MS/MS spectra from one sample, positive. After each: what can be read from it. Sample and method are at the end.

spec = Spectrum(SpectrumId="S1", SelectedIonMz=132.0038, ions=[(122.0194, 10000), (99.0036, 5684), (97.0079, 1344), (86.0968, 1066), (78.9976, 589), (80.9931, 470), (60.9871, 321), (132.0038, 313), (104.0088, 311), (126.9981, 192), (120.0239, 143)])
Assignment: Likely magnesium adduct ion: MgC4H5O2Na+. Eluted at 750 s.

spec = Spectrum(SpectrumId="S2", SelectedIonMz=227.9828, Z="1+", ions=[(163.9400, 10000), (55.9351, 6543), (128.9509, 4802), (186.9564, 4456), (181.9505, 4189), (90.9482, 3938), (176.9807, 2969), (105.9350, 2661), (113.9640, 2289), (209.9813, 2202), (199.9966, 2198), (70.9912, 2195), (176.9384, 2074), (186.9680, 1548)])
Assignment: Likely inorganic or metal-containing ion. Eluted at 750 s.

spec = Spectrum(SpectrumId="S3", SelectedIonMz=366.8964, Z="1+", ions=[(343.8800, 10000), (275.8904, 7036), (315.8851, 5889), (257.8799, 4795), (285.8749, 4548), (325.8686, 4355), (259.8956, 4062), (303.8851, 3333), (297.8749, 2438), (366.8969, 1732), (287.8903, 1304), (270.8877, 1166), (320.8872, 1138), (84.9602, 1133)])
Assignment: Likely inorganic or metal-containing ion. Eluted at 749 s.

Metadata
Instrument: Q Exactive Plus
Setting: city: Choctaw
Extract: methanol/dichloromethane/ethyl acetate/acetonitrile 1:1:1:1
Material: backyard soil
State: OK
Method: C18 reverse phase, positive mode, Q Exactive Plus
Study: Universtiy of Oklahoma USA soils 2019
